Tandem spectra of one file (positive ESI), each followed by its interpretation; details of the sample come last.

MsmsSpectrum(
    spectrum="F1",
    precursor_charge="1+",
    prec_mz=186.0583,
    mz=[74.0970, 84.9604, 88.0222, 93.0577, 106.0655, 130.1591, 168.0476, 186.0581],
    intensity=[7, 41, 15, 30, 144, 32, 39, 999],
    assignment=["", "", "C3H6NS+", "C6H7N+•", "C7H8N+", "", "C8H10NOS+", "C8H12NO2S+ (precursor)"]
)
Best ion formula, uncertain: C8H12NO2S+. Estimated probability 0.62. Retention 11.3 min.

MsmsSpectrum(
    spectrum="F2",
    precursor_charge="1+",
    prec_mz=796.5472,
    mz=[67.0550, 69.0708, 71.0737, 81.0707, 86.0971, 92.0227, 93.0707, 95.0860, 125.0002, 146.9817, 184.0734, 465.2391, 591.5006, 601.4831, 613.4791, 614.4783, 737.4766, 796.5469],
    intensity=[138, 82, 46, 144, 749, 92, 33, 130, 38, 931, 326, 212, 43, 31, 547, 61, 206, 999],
    assignment=["C5H7+", "C5H9+", "", "C6H9+", "C5H12N+", "", "", "C7H11+", "", "C2H5NaO4P+", "", "C23H39NaO6P+", "C37H67O5+", "", "", "", "C39H71NaO9P+", "C42H80NNaO9P+ (precursor)"]
)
Likely the lipid PC 34:2;O (C42H80NO9P, [M+Na]+). Estimated probability 0.81. Retention 11.3 min.

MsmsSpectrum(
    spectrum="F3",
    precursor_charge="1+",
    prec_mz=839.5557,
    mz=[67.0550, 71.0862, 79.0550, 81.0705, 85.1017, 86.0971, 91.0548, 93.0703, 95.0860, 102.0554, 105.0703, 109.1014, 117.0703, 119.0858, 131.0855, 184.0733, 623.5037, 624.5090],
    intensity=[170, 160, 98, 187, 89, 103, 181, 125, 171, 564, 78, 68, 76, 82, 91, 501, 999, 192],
    assignment=["C5H7+", "C5H11+", "C6H7+", "C6H9+", "C6H13+", "C5H12N+", "C7H7+", "C7H9+", "C7H11+", "C4H8NO2+", "C8H9+", "C8H13+", "C9H9+", "C9H11+", "C10H11+", "C5H15NO4P+", "C34H72O7P+", ""]
)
Best ion formula, uncertain: C45H80N2O10P+. Estimated probability 0.61. Retention 11.3 min.
Structure candidates for C45H76NO10P [M+NH4]+, most likely first: CCC=CCC=CCC=CCC=CCC=CCC=CCCC(=O)OC(COC(=O)CCCCCCCCCCCCCCC)COP(=O)(O)OCCNCC(=O)O (in silico) (16%) | something else (84%)

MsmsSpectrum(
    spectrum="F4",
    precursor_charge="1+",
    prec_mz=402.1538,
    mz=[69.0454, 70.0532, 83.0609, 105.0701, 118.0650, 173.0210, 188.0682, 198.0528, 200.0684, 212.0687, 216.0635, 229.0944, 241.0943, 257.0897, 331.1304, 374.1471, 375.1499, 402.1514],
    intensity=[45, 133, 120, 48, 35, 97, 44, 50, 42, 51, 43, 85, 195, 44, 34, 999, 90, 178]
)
Low-mass fragments fit 83.0609 C4H7N2+. Formula candidates: C15H22ClN9NaO+ (88% of fragment height). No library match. Retention 11.4 min.

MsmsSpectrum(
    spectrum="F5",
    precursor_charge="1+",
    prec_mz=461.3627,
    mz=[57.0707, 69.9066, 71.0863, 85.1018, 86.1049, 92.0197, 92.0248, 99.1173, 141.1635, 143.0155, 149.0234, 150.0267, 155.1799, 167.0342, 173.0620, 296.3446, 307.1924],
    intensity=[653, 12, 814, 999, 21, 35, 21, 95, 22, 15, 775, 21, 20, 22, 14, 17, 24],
    assignment=["C4H9+", "", "C5H11+", "C6H13+", "", "", "", "C7H15+", "", "", "C8H5O3+", "", "", "", "", "", ""]
)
Tentatively CC(C)CCCCCCCCOC(=O)c1ccccc1C(=O)OCCCCCCCC(C)C or a related isomer (C29H48O4, [M+H]+). Likely class: Benzene and substituted derivatives. Estimated probability 0.51. Retention 11.4 min.
Structure candidates for C29H48O4 [M+H]+, most likely first: CC(C)CCCCCCCCOC(=O)c1ccccc1C(=O)OCCCCCCCC(C)C (16%) | 1-O-decyl 2-O-undecyl benzene-1,2-dicarboxylate, CCCCCCCCCCCOC(=O)c1ccccc1C(=O)OCCCCCCCCCC (8%) | CC(C)CCCCCCCCCCOC(=O)c1ccccc1C(=O)OCCCCCC(C)C (5%) | 1-O-decyl 2-O-(9-methyldecyl) benzene-1,2-dicarboxylate, CCCCCCCCCCOC(=O)c1ccccc1C(=O)OCCCCCCCCC(C)C (4%) | 2-O-(8-methylnonyl) 1-O-undecyl benzene-1,2-dicarboxylate, CCCCCCCCCCCOC(=O)c1ccccc1C(=O)OCCCCCCCC(C)C (3%) | something else (64%)

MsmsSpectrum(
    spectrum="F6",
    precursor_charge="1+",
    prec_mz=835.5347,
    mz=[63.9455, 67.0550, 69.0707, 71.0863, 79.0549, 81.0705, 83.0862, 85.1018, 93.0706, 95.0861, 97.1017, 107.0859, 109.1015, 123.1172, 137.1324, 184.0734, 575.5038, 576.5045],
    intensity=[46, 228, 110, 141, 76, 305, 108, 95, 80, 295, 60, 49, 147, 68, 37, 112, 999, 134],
    assignment=["", "C5H7+", "C5H9+", "C5H11+", "C6H7+", "C6H9+", "C6H11+", "C6H13+", "C7H9+", "C7H11+", "C7H13+", "C8H11+", "C8H13+", "C9H15+", "", "C9H12O4+•", "", ""]
)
The ion is C43H80O13P+. Likely class: Glycerophospholipids. Estimated probability 0.96. Retention 11.4 min.

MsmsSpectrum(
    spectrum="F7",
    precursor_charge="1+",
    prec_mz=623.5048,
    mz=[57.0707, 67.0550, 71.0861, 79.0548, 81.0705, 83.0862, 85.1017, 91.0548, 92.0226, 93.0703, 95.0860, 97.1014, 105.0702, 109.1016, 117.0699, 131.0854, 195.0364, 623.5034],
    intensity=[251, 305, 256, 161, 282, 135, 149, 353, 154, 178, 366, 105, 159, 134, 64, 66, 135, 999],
    assignment=["C4H9+", "C5H7+", "C5H11+", "C6H7+", "C6H9+", "C6H11+", "C6H13+", "C7H7+", "", "C7H9+", "C7H11+", "C7H13+", "C8H9+", "C8H13+", "C9H9+", "C10H11+", "", "C41H67O4+ (precursor)"]
)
Best ion formula, uncertain: C41H67O4+. Retention 11.4 min.

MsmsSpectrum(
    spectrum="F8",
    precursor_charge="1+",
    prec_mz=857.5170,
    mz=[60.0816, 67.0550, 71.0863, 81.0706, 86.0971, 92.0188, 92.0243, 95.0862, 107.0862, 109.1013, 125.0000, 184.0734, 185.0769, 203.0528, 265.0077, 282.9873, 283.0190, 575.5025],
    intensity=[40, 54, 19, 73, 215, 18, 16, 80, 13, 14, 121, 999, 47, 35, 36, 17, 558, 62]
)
Low-mass fragments fit 95.0862 C7H11+, 86.0971 C5H12N+, 81.0706 C6H9+. No formula scored well. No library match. Retention 11.4 min.

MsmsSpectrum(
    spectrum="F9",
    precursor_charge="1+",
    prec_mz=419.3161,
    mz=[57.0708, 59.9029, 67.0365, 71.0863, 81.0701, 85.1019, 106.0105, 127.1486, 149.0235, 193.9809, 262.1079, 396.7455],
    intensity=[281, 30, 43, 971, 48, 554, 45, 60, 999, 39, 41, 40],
    assignment=["C4H9+", "", "", "C5H11+", "C6H9+", "C6H13+", "", "C9H19+", "C8H5O3+", "", "", ""]
)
Likely formula C26H42O4 ([M+H]+, ion C26H43O4+). Likely class: Benzene and substituted derivatives. Estimated probability 0.97. Retention 11.4 min.
Structure candidates for C26H42O4 [M+H]+, most likely first: Diisononyl phthalate, CC(C)CCCCCCOC(=O)c1ccccc1C(=O)OCCCCCCC(C)C (30%) | Bis(3,5,5-trimethylhexyl) phthalate, CC(CCOC(=O)c1ccccc1C(=O)OCCC(C)CC(C)(C)C)CC(C)(C)C (5%) | bis(2,4-dimethylheptyl) benzene-1,2-dicarboxylate, CCCC(C)CC(C)COC(=O)c1ccccc1C(=O)OCC(C)CC(C)CCC (3%) | something else (62%)

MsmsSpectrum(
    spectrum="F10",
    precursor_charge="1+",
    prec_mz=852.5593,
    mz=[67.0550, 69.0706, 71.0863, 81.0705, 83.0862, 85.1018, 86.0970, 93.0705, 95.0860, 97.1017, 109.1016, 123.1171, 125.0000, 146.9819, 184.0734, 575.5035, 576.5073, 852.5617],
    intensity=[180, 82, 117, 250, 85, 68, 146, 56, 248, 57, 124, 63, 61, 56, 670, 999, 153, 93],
    assignment=["C5H7+", "C5H9+", "C5H11+", "C6H9+", "C6H11+", "C6H13+", "", "C7H9+", "C7H11+", "C7H13+", "C8H13+", "C9H15+", "C2H6O4P+", "", "C5H15NO4P+", "", "", "C43H83NO13P+ (precursor)"]
)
Best ion formula, uncertain: C43H83NO13P+. A better scan would help confirm this. Estimated probability 0.85. Retention 11.4 min.

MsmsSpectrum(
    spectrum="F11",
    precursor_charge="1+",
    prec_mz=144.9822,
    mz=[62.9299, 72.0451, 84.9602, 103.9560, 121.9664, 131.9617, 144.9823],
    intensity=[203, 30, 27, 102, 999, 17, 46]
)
Reads as inorganic or metal-containing ion. Estimated probability 0.80. Retention 11.4 min.

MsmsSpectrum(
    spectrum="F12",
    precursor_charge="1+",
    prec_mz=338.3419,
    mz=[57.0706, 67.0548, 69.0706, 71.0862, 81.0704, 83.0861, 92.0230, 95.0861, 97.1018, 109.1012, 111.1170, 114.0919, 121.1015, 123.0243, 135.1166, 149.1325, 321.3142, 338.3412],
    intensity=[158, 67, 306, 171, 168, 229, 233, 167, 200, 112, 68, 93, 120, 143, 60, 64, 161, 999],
    assignment=["C4H9+", "C5H7+", "C5H9+", "C5H11+", "C6H9+", "C6H11+", "", "C7H11+", "C7H13+", "C8H13+", "C8H15+", "C6H12NO+", "C9H13+", "", "C10H15+", "C11H17+", "", "C22H44NO+ (precursor)"]
)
Tentatively the lipid FA 22:1 amide (C22H43NO, [M+H]+). Estimated probability 0.56. Retention 11.5 min.

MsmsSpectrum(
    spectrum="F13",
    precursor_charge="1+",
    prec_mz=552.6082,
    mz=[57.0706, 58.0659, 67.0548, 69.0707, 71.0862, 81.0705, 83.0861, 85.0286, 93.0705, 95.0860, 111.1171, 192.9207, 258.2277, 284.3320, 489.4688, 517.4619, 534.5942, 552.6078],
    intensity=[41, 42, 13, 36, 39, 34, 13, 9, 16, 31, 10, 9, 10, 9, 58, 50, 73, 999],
    assignment=["C4H9+", "C3H8N+", "C5H7+", "C5H9+", "C5H11+", "C6H9+", "C6H11+", "", "", "C7H11+", "C8H15+", "", "", "C19H42N+", "", "", "", "C37H78NO+ (precursor)"]
)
Likely formula C37H77NO ([M+H]+, ion C37H78NO+). A better scan would help confirm this. Estimated probability 0.80. Retention 11.5 min.
Structure candidates for C37H77NO [M+H]+, most likely first: CCCCCCCCCCCCCCCCCCN(C)CC(O)CCCCCCCCCCCCCCCC (in silico) (11%) | something else (89%)

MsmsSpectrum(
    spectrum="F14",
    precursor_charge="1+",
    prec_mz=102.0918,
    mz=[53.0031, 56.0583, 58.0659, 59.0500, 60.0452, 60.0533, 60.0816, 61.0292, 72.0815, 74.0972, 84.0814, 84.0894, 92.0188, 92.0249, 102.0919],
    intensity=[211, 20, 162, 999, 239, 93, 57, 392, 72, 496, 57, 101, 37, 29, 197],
    assignment=["", "", "C3H8N+", "C3H7O+", "C2H6NO+", "", "C3H10N+", "", "C4H10N+", "C4H12N+", "C5H10N+", "", "", "", "C5H12NO+ (precursor)"]
)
Best ion formula, uncertain: C5H12NO+. Estimated probability 0.90. Retention 11.5 min.

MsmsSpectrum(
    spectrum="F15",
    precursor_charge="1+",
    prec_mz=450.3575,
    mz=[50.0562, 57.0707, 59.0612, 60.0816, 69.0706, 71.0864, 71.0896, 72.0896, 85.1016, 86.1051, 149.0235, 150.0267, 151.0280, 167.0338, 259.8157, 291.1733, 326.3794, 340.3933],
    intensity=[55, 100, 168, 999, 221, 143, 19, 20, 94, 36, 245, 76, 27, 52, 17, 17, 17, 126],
    assignment=["", "C4H9+", "", "", "C5H9+", "C5H11+", "", "", "C6H13+", "", "C8H5O3+", "", "", "C8H7O4+", "", "", "", ""]
)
Best ion formula, uncertain: C27H48NO4+. This ion alone may not settle the call. Estimated probability 0.86. Retention 11.5 min.

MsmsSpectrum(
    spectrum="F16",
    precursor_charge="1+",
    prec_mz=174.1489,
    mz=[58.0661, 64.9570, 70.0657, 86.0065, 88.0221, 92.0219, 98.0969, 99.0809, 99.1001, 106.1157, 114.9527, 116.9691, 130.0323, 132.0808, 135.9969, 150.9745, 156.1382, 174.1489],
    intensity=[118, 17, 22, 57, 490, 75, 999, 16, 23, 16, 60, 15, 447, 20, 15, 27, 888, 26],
    assignment=["C3H8N+", "", "", "", "", "", "C6H12N+", "", "", "", "", "", "", "", "", "", "C9H18NO+", "C9H20NO2+ (precursor)"]
)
The ion is C9H20NO2+. Estimated probability 1.00. Retention 11.5 min.
Structure candidates for C9H21NO3 [M+H-H2O]+, most likely first: Triisopropanolamine, CC(O)CN(CC(C)O)CC(C)O (30%) | something else (70%)

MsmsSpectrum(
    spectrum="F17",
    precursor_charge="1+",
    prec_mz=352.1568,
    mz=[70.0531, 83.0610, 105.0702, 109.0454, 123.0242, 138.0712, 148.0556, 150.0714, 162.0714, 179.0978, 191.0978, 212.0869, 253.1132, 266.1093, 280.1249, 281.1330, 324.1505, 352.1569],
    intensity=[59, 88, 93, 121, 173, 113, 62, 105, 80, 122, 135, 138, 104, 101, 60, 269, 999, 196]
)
Low-mass fragments fit 105.0702 C8H9+, 83.0610 C4H7N2+. No formula scored well. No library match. Retention 11.5 min.

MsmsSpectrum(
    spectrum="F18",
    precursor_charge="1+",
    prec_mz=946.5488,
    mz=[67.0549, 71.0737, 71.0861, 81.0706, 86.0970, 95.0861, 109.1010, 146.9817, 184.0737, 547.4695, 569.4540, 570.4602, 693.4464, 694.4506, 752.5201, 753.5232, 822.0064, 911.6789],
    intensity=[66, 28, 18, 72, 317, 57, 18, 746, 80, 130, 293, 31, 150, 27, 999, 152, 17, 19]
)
Low-mass fragments fit 95.0861 C7H11+, 86.0970 C5H12N+, 81.0706 C6H9+, 67.0549 C5H7+. No formula scored well. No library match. Retention 11.5 min.

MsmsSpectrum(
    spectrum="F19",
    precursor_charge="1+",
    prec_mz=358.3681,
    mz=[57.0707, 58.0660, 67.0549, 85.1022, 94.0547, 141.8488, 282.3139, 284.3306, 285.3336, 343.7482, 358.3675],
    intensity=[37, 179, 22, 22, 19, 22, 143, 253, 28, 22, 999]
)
Best ion formula, uncertain: C22H48NO2+. This ion alone may not settle the call. Retention 11.5 min.

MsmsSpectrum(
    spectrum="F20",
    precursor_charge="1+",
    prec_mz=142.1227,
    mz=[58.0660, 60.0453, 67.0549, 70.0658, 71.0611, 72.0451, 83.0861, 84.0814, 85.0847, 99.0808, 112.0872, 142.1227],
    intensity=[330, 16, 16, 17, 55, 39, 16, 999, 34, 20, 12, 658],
    assignment=["C3H8N+", "", "", "", "", "", "", "C5H10N+", "", "", "", "C8H16NO+ (precursor)"]
)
Likely formula C8H15NO ([M+H]+, ion C8H16NO+). Estimated probability 0.72. Retention 11.6 min.

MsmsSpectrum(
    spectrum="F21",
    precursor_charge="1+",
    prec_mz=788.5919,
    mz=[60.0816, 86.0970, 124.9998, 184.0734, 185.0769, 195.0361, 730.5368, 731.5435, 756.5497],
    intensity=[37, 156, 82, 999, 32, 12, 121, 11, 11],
    assignment=["", "C5H12N+", "C2H6O4P+", "C5H15NO4P+", "", "", "", "", ""]
)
Best ion formula, uncertain: C42H83N3O8P+. Estimated probability 0.67. Retention 11.6 min.

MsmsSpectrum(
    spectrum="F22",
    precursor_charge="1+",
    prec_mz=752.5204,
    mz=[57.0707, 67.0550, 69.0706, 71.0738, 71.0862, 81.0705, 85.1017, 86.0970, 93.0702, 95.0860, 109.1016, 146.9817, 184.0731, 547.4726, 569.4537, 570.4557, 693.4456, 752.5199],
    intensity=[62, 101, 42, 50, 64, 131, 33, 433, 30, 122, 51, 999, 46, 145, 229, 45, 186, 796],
    assignment=["C4H9+", "C5H7+", "C5H9+", "", "C5H11+", "C6H9+", "", "C5H12N+", "", "C7H11+", "C8H13+", "C2H5NaO4P+", "", "", "", "", "", "C40H76NNaO8P+ (precursor)"]
)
Likely formula C40H76NO8P ([M+Na]+, ion C40H76NNaO8P+). Likely class: Glycerophospholipids. Estimated probability 0.87. Retention 11.6 min.

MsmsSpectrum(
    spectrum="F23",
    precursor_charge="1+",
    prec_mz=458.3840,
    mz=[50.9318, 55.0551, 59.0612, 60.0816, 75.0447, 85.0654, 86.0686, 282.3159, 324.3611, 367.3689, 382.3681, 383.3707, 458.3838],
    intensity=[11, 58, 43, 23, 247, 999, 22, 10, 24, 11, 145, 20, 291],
    assignment=["", "C4H7+", "", "", "C3H7O2+", "C5H9O+", "", "", "", "", "", "", "C26H52NO5+ (precursor)"]
)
Best ion formula, uncertain: C26H52NO5+. Estimated probability 0.80. Retention 11.7 min.

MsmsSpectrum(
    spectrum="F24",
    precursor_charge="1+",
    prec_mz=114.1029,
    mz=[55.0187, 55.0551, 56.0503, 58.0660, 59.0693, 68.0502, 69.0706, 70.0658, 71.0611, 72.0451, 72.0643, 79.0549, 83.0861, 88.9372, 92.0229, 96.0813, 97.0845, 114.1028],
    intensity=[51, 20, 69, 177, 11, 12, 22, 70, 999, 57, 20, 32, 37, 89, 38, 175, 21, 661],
    assignment=["", "", "C3H6N+", "C3H8N+", "", "", "", "C4H8N+", "C3H7N2+", "", "", "", "", "", "", "", "", "C5H12N3+ (precursor)"]
)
Likely formula C5H11N3 ([M+H]+, ion C5H12N3+). Estimated probability 0.73. Retention 11.7 min.

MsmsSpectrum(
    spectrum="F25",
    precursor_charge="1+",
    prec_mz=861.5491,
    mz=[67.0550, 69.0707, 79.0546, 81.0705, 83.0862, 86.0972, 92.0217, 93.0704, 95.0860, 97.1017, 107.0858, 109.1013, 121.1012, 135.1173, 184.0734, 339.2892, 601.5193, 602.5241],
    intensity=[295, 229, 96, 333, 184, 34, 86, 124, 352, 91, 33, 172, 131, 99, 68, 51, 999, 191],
    assignment=["C5H7+", "C5H9+", "C6H7+", "C6H9+", "C6H11+", "", "", "C7H9+", "C7H11+", "C7H13+", "", "C8H13+", "C9H13+", "C10H15+", "", "", "", ""]
)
The ion is C45H82O13P+. Likely class: Glycerophospholipids. Estimated probability 0.98. Retention 11.7 min.

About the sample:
Organism: Homo sapiens
Acquired on: Q-Exactive MS
Study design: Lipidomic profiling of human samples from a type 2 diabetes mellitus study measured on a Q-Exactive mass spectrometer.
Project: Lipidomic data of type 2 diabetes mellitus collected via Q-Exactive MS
